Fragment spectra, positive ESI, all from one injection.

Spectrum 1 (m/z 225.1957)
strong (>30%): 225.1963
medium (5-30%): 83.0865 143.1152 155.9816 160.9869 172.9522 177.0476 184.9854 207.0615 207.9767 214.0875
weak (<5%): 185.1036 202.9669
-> Best ion formula, uncertain: C13H25N2O+. RT 4.5 min.

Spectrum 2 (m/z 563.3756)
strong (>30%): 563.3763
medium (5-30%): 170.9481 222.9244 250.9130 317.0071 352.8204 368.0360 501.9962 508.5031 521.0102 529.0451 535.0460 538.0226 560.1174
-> Best ion formula, uncertain: C27H56NaO10+. Another ion of the same compound would help confirm this. RT 4.6 min.

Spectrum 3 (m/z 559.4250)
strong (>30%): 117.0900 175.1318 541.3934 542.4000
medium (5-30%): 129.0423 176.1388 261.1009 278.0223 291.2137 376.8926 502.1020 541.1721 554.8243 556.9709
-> Neutral losses: NH3 to 542.4000. Tentative formulas, best first: C29H59N4O4S+ (57% of fragment height). RT 4.7 min.

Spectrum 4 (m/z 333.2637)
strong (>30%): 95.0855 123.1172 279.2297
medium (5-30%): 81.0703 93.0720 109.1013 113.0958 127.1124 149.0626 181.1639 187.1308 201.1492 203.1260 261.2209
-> C18H37O5+; most likely C18H36O5 as [M+H]+. No structure assigned. Class: Fatty Acyls. RT 4.7 min.
Structure candidates for C18H36O5 [M+H]+, most likely first: Isophloionolic acid, O=C(O)CCCCCCCC(O)C(O)CCCCCCCCO (12%) | 11,12,13-trihydroxyoctadecanoic acid, CCCCCC(O)C(O)C(O)CCCCCCCCCC(=O)O (4%) | 9,10,16-trihydroxyoctadecanoic acid, CCC(O)CCCCCC(O)C(O)CCCCCCCC(=O)O (4%) | 8,10,14-trihydroxyoctadecanoic acid, CCCCC(O)CCCC(O)CC(O)CCCCCCC(=O)O (3%) | 10,13,16-trihydroxyoctadecanoic acid, CCC(O)CCC(O)CCC(O)CCCCCCCCC(=O)O (3%) | not listed (74%)
Peak assignments: m/z 279.2297 C18H31O2+ | m/z 261.2209 C18H29O+ | m/z 201.1492 C11H21O3+ | m/z 127.1124 C8H15O+ | m/z 123.1172 C9H15+ | m/z 113.0958 C7H13O+ | m/z 109.1013 C8H13+ | m/z 95.0855 C7H11+ | m/z 81.0703 C6H9+

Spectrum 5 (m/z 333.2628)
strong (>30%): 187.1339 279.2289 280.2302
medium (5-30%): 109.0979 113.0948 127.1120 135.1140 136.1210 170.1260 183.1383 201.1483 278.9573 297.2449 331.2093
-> Best ion formula, uncertain: C18H37O5+. A better scan would help confirm this. RT 4.8 min.

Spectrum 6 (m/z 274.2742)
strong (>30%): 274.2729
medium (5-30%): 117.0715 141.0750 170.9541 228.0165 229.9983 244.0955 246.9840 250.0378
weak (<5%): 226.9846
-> Best ion formula, uncertain: C16H36NO2+. RT 4.8 min.

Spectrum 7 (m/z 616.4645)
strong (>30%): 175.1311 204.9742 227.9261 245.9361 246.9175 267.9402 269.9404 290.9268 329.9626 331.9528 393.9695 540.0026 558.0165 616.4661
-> Best ion formula, uncertain: C30H66NO11+. A better scan would help confirm this. Much of the strong signal is not assigned to this ion. RT 4.9 min.

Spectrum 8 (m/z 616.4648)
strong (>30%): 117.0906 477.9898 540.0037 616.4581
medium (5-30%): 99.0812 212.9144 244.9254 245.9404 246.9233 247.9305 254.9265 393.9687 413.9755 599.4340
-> Best ion formula, uncertain: C30H66NO11+. A better scan would help confirm this. Much of the strong signal is not assigned to this ion. RT 5.0 min.

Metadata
MS platform: maXis
Study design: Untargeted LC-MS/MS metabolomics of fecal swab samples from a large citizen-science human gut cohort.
Run type: blank
Dataset: AmericanGut3K dataset
